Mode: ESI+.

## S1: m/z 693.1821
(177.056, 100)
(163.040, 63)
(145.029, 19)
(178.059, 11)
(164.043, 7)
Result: [M+H]+ of C35H32O15; a weak lead is COc1cc(C=CC(=O)OC2C(OC(=O)C=Cc3ccc(O)c(O)c3)CC(O)(C(=O)O)CC2OC(=O)C=Cc2ccc(O)c(O)c2)ccc1O or something close to it. Likely class: Organooxygen compounds. Elutes at 272 s.
Annotated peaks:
- 145.029 C9H5O2+
- 163.040 C9H7O3+
- 177.056 C10H9O3+
Candidates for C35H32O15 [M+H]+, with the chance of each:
- COc1cc(C=CC(=O)OC2C(OC(=O)C=Cc3ccc(O)c(O)c3)CC(O)(C(=O)O)CC2OC(=O)C=Cc2ccc(O)c(O)c2)ccc1O 0.36
- COc1cc(C=CC(=O)OC2CC(O)(C(=O)O)CC(OC(=O)C=Cc3ccc(O)c(O)c3)C2OC(=O)C=Cc2ccc(O)c(O)c2)ccc1O (in silico) 0.09
- something else 0.55

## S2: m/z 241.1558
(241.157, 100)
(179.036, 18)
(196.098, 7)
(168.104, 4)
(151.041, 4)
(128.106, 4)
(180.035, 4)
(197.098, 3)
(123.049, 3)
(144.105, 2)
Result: Ion formula C12H21N2O3+; adduct and structure open. This scan alone may not settle the call. Elutes at 25 s.

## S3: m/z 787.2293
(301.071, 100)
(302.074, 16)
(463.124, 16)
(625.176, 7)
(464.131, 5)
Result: C34H43O21+; most likely C34H42O21 as [M+H]+. No structure assigned. Likely class: Flavonoids. Elutes at 168 s.
Annotated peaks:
- 301.071 C16H13O6+
- 463.124 C22H23O11+
- 625.176 C28H33O16+ (loss of C6H10O5)

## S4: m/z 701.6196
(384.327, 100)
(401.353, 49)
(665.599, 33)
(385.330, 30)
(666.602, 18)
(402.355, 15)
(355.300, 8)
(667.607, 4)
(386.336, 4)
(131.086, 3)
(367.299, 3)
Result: Best ion formula, uncertain: C44H81N2O4+. Likely class: Fatty Acyls. Elutes at 574 s.
Annotated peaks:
- 384.327 C26H42NO+
- 401.353 C26H45N2O+
- 665.599 C44H77N2O2+ (loss of 2 H2O)
Candidates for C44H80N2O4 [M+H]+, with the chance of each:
- CCCCCCC(O)CCCCCCCCCCC(=O)NCc1cccc(CNC(=O)CCCCCCCCCCC(O)CCCCCC)c1 0.28
- CCCCCCC(O)CCCCCCCCCCC(=O)NCc1ccc(CNC(=O)CCCCCCCCCCC(O)CCCCCC)cc1 0.17
- CCCCCCCC(O)CCCCCCCCCC(=O)NCc1cccc(CNC(=O)CCCCCCCCCC(O)CCCCCCC)c1 0.03
- something else 0.52

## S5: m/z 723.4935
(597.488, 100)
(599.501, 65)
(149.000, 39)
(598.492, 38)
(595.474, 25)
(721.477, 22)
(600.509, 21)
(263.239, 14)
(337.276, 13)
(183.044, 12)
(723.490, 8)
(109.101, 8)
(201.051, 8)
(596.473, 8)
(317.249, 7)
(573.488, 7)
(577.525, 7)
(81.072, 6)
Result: C41H72O8P+; most likely C41H71O8P as [M+H]+. No structure assigned. This scan alone may not settle the call. Elutes at 650 s.
Annotated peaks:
- 109.101 C8H13+
- 149.000 C4H6O4P+
- 201.051 C5H14O6P+
- 263.239 C18H31O+
- 317.249 C21H33O2+
- 337.276 C21H37O3+
- 577.525 C37H69O4+ (loss of C4H3O4P)
Candidates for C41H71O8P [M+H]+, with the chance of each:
- CCC=CCC=CCC=CCCCCCCCC(=O)OC(COC(=O)CCCCCCCC=CCC=CCCCCC)COP(=O)(O)OCC 0.26
- something else 0.74

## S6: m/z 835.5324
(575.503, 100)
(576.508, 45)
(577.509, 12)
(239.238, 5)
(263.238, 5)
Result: A weak lead: PI 34:2, C43H79O13P, [M+H]+. Elutes at 621 s.
Annotated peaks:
- 239.238 C16H31O+
- 263.238 C18H31O+

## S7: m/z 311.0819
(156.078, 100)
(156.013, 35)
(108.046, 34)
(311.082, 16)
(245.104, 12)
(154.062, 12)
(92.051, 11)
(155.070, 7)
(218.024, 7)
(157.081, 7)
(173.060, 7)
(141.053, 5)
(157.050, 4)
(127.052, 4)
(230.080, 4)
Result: Likely Sulfadimethoxine, COc1cc(NS(=O)(=O)c2ccc(N)cc2)nc(OC)n1 (C12H14N4O4S, [M+H]+). Likely class: Benzene and substituted derivatives. Elutes at 261 s.
Annotated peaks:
- 92.051 C6H6N+
- 108.046 C6H6NO+
- 154.062 C6H8N3O2+ (loss of C6H7NO2S)
- 155.070 C8H11O3+ (loss of C4H4N4OS)
- 156.013 C6H6NO2S+ (loss of C6H9N3O2)
- 156.078 C6H10N3O2+ (loss of C6H5NO2S)
- 157.050 C7H9O4+ (loss of C5H6N4S)
- 218.024 C6H8N3O4S+ (loss of C6H7N)
- 245.104 C12H13N4O2+ (loss of H2O2S)
- 311.082 precursor
Candidates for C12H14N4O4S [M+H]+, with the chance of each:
- Sulfadimethoxine, COc1cc(NS(=O)(=O)c2ccc(N)cc2)nc(OC)n1 0.79
- sulphamoprine, COc1cc(OC)nc(NS(=O)(=O)c2ccc(N)cc2)n1 0.09
- Sulfadoxine, COc1ncnc(NS(=O)(=O)c2ccc(N)cc2)c1OC 0.05
- something else 0.07

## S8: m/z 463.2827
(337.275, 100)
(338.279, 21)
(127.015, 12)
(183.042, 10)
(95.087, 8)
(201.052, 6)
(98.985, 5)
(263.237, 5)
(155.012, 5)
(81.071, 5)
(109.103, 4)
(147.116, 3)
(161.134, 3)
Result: [M+H]+ of C23H43O7P; a weak lead is CCCCCC=CCC=CCCCCCCCC(=O)OCC(O)COP(=O)(O)OCC or something close to it. Likely class: Glycerophospholipids. Elutes at 444 s.
Annotated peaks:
- 81.071 C6H9+
- 95.087 C7H11+
- 98.985 H4O4P+
- 109.103 C8H13+
- 127.015 C2H8O4P+
- 183.042 C5H12O5P+
- 201.052 C5H14O6P+
- 263.237 C18H31O+
- 337.275 C21H37O3+ (loss of C2H7O4P)
Candidates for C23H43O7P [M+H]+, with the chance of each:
- CCCCCC=CCC=CCCCCCCCC(=O)OCC(O)COP(=O)(O)OCC 0.41
- CCCCCC=CCC=CCCCCCCCC(=O)OC(CO)COP(=O)(O)OCC (in silico) 0.05
- something else 0.54

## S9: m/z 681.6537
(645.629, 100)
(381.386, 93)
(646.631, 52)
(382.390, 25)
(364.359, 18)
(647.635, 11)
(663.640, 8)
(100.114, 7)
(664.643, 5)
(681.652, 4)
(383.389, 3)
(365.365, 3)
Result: [M+H]+ of C42H84N2O4; a weak lead is CCCCCCC(O)CCCCCCCCCCC(=O)NCCCCCCNC(=O)CCCCCCCCCCC(O)CCCCCC or something close to it. Likely class: Fatty Acyls. Elutes at 578 s.
Annotated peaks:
- 100.114 C6H14N+
- 364.359 C24H46NO+
- 381.386 C24H49N2O+
- 645.629 C42H81N2O2+ (loss of 2 H2O)
- 663.640 C42H83N2O3+ (loss of H2O)
- 681.652 precursor
Candidates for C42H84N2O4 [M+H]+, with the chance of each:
- CCCCCCC(O)CCCCCCCCCCC(=O)NCCCCCCNC(=O)CCCCCCCCCCC(O)CCCCCC 0.51
- CCCCCCCCC(O)CCCCCCCCC(=O)NCCCCCCNC(=O)CCCCCCCCC(O)CCCCCCCC 0.04
- something else 0.45

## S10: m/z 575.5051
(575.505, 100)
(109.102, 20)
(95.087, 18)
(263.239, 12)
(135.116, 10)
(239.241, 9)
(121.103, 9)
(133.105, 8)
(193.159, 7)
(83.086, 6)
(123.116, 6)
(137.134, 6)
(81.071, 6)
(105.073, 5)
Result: Best ion formula, uncertain: C37H67O4+. Elutes at 592 s.
Annotated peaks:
- 81.071 C6H9+
- 83.086 C6H11+
- 95.087 C7H11+
- 109.102 C8H13+
- 121.103 C9H13+
- 123.116 C9H15+
- 135.116 C10H15+
- 137.134 C10H17+
- 193.159 C13H21O+
- 239.241 C16H31O+
- 263.239 C18H31O+
- 575.505 precursor

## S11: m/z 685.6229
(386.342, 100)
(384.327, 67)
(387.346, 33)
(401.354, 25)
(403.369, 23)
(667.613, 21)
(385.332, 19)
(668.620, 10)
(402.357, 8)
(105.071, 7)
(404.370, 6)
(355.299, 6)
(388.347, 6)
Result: Best ion formula, uncertain: C44H81N2O3+. Elutes at 664 s.
Annotated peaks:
- 105.071 C8H9+
- 384.327 C26H42NO+
- 386.342 C26H44NO+
- 401.354 C26H45N2O+
- 403.369 C26H47N2O+
- 667.613 C44H79N2O2+ (loss of H2O)
Candidates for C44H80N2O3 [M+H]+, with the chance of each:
- CCCCCCCCCCCCCCCCCC(=O)NCc1cccc(CNC(=O)CCCCCCCCCCC(O)CCCCCC)c1 0.26
- something else 0.74

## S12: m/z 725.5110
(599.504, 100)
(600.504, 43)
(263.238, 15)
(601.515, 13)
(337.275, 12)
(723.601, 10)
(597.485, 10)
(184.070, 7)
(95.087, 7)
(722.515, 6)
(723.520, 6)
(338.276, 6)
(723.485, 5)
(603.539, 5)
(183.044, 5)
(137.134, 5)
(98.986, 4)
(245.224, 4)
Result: C41H74O8P+; most likely C41H73O8P as [M+H]+. No structure assigned. Elutes at 582 s.
Annotated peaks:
- 95.087 C7H11+
- 98.986 H4O4P+
- 137.134 C10H17+
- 263.238 C18H31O+
- 337.275 C21H37O3+
- 603.539 C39H71O4+ (loss of C2H3O4P)
Candidates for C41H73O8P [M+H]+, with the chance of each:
- CCCCCC=CCC=CCCCCCCCC(=O)OCC(COP(=O)(O)OCC)OC(=O)CCCCCCCC=CCC=CCCCCC 0.30
- CCC=CCC=CCC=CCCCCCCCCCC(=O)OC(COC(=O)CCCCCCCC=CCCCCCC)COP(=O)(O)OCC 0.09
- something else 0.61

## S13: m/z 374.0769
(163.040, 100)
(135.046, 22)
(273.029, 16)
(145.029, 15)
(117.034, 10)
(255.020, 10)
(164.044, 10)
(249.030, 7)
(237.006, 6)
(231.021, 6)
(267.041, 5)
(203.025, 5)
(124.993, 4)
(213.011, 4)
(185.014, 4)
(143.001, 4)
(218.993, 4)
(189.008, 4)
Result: Formula: undetermined. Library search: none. Elutes at 130 s.

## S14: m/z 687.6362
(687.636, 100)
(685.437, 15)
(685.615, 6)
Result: Ion formula C42H84N2NaO3+; adduct and structure open. Another ion of the same compound would help confirm this. Elutes at 679 s.

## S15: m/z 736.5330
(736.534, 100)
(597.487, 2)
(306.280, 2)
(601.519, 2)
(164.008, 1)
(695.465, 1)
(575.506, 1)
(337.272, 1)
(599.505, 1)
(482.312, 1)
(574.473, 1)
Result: A weak lead: HexCer 34:2;O3, C40H75NO9, [M+Na]+. Another ion of the same compound would help confirm this. Elutes at 596 s.
Annotated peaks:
- 574.473 C32H64NO7+ (loss of C8H11NaO2)
- 736.534 precursor

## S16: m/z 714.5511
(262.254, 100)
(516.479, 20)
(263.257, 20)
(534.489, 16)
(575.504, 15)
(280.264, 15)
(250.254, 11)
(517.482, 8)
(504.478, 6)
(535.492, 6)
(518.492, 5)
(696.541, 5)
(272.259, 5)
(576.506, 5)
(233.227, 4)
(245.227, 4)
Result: A weak lead: HexCer 34:2;O3, C40H75NO9, [M+H]+. Elutes at 595 s.
Annotated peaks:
- 233.227 C17H29+
- 250.254 C17H32N+
- 262.254 C18H32N+
- 272.259 C16H34NO2+
- 280.264 C18H34NO+
- 504.478 C33H62NO2+
- 516.479 C34H62NO2+ (loss of C6H14O7)
- 518.492 C34H64NO2+ (loss of C6H12O7)
- 534.489 C34H64NO3+ (loss of C6H12O6)
- 575.504 C37H67O4+ (loss of C3H9NO5)
- 696.541 C40H74NO8+ (loss of H2O)

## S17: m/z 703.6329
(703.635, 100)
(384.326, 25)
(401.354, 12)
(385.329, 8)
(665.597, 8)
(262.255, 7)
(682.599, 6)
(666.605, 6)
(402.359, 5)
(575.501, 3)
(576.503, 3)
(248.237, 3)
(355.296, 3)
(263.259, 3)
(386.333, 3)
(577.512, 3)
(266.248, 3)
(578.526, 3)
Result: Best ion formula, uncertain: C44H83N2O4+. This scan alone may not settle the call. Elutes at 579 s.
Annotated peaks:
- 248.237 C17H30N+
- 262.255 C18H32N+
- 266.248 C17H32NO+
- 355.296 C20H39N2O3+
- 384.326 C26H42NO+
- 401.354 C26H45N2O+
- 575.501 C37H67O4+ (loss of C7H16N2)
- 576.503 C36H66NO4+ (loss of C8H17N)
- 703.635 precursor
Candidates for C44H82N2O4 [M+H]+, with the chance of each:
- CCCCCCCCC=CCCCCCCCC(=O)OCC(CN1CCN(C)CC1)OC(=O)CCCCCCCC=CCCCCCCCC 0.44
- something else 0.56

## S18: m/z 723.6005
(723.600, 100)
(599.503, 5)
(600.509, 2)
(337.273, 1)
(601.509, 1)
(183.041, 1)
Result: Best ion formula, uncertain: C44H80N2NaO4+. Another ion of the same compound would help confirm this. Elutes at 574 s.

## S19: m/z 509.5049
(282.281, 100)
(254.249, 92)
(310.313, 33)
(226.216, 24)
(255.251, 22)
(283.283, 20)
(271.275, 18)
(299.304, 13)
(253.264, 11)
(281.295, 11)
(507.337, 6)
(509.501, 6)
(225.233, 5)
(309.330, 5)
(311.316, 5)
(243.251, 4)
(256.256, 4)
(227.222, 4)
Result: [M+H]+ of C32H64N2O2; a weak lead is N-[2-(tetradecanoylamino)ethyl]hexadecanamide, CCCCCCCCCCCCCCCC(=O)NCCNC(=O)CCCCCCCCCCCCC or something close to it. Likely class: Fatty Acyls. Elutes at 671 s.
Annotated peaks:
- 225.233 C14H29N2+
- 226.216 C14H28NO+
- 253.264 C16H33N2+
- 254.249 C16H32NO+
- 271.275 C16H35N2O+
- 281.295 C18H37N2+
- 282.281 C18H36NO+
- 299.304 C18H39N2O+
- 309.330 C20H41N2+
- 310.313 C20H40NO+ (loss of C12H25NO)
Candidates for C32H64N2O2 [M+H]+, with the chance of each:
- N-[2-(tetradecanoylamino)ethyl]hexadecanamide, CCCCCCCCCCCCCCCC(=O)NCCNC(=O)CCCCCCCCCCCCC 0.50
- something else 0.50

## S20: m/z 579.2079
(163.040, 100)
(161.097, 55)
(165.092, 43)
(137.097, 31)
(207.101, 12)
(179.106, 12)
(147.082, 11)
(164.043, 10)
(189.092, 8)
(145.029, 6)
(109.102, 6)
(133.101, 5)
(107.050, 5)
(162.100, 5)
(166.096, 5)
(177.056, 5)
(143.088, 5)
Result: Best ion formula, uncertain: C28H35O13+. Elutes at 267 s.
Annotated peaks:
- 107.050 C7H7O+
- 109.102 C8H13+
- 133.101 C10H13+
- 137.097 C9H13O+
- 143.088 C11H11+
- 145.029 C9H5O2+
- 147.082 C10H11O+
- 161.097 C11H13O+
- 163.040 C9H7O3+
- 165.092 C10H13O2+
- 177.056 C10H9O3+
- 179.106 C11H15O2+
- 189.092 C12H13O2+
- 207.101 C12H15O3+

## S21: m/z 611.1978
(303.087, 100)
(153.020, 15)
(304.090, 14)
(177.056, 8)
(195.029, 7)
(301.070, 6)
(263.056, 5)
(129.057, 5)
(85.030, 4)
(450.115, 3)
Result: [M+H]+ of C28H34O15; a weak lead is Hesperidin, COc1ccc(C2CC(=O)c3c(O)cc(OC4OC(COC5OC(C)C(O)C(O)C5O)C(O)C(O)C4O)cc3O2)cc1O or something close to it. Likely class: Flavonoids. Elutes at 243 s.
Annotated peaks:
- 85.030 C4H5O2+
- 153.020 C7H5O4+
- 177.056 C10H9O3+
- 195.029 C9H7O5+
- 263.056 C13H11O6+
- 303.087 C16H15O6+
Candidates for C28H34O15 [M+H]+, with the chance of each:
- Hesperidin, COc1ccc(C2CC(=O)c3c(O)cc(OC4OC(COC5OC(C)C(O)C(O)C5O)C(O)C(O)C4O)cc3O2)cc1O 0.52
- Neohesperidin, COc1ccc(C2CC(=O)c3c(O)cc(OC4OC(CO)C(O)C(O)C4OC4OC(C)C(O)C(O)C4O)cc3O2)cc1O 0.15
- something else 0.33

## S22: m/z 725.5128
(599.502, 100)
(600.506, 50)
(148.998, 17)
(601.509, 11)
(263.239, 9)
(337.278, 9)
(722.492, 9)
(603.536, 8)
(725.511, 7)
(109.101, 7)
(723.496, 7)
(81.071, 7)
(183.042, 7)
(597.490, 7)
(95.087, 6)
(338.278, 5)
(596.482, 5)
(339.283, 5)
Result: C41H74O8P+; most likely C41H73O8P as [M+H]+. No structure assigned. Elutes at 617 s.
Annotated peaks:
- 81.071 C6H9+
- 95.087 C7H11+
- 109.101 C8H13+
- 183.042 C5H12O5P+
- 263.239 C18H31O+
- 337.278 C21H37O3+
- 725.511 precursor
Candidates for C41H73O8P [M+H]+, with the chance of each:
- CCCCCC=CCC=CCCCCCCCC(=O)OCC(COP(=O)(O)OCC)OC(=O)CCCCCCCC=CCC=CCCCCC 0.30
- CCC=CCC=CCC=CCCCCCCCCCC(=O)OC(COC(=O)CCCCCCCC=CCCCCCC)COP(=O)(O)OCC 0.09
- something else 0.61

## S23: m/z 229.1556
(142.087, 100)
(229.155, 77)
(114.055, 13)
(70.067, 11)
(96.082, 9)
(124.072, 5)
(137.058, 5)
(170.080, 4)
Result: Tentatively Tmap, CC(C(=O)N1CCCC1C(=O)[O-])[N+](C)(C)C (C11H21N2O3, [M]+). Elutes at 24 s.
Annotated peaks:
- 70.067 C4H8N+ (loss of C7H13NO3)
- 96.082 C6H10N+ (loss of C5H11NO3)
- 114.055 C5H8NO2+ (loss of C6H13NO)
- 142.087 C7H12NO2+ (loss of C4H9NO)
- 229.155 precursor
Candidates, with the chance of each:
- Tmap, CC(C(=O)N1CCCC1C(=O)[O-])[N+](C)(C)C as [M]+ 0.67
- C[N+](C)(C)CCC(=O)N1CCCC1C(=O)O as [M]+ (in silico) 0.03
- something else 0.30

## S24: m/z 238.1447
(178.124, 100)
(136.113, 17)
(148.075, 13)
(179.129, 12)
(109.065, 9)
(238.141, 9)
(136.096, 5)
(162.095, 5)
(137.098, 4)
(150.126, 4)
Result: C13H20NO3+; most likely C13H19NO3 as [M+H]+. No structure assigned. Elutes at 324 s.
Annotated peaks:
- 109.065 C7H9O+ (loss of C6H11NO2)
- 136.096 C5H14NO3+ (loss of C8H6)
- 136.113 C9H14N+ (loss of C4H6O3)
- 137.098 C9H13O+ (loss of C4H7NO2)
- 148.075 C9H10NO+ (loss of C4H10O2)
- 178.124 C11H16NO+ (loss of C2H4O2)

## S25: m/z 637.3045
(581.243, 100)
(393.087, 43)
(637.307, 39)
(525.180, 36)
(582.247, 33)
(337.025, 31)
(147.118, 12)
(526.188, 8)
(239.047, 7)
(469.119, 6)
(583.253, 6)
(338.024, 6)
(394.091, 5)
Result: Best ion formula, uncertain: C33H51O8P2+. Elutes at 526 s.
Annotated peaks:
- 147.118 C11H15+
- 393.087 C15H23O8P2+
- 469.119 C21H27O8P2+ (loss of C12H24)
- 525.180 C25H35O8P2+ (loss of C8H16)
- 581.243 C29H43O8P2+ (loss of C4H8)
- 637.307 precursor
Candidates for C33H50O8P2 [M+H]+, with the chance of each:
- CC(C)(C)c1ccc(OP2(=O)OCC3(CO2)COP(=O)(Oc2ccc(C(C)(C)C)cc2C(C)(C)C)OC3)c(C(C)(C)C)c1 0.47
- something else 0.53

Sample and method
Source given for the study: food metagenome
Mass spectrometer: maXis
Preparation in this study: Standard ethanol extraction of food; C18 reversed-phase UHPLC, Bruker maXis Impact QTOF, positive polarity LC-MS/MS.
Method: C18 UHPLC, positive mode, maXis Impact
Extract: ethanol
Material: Sweet_potato_raw
Project: GFOP - Food - plate26 fruit/veg mixed
Keywords: GFOP, food, fruit, mixed foods
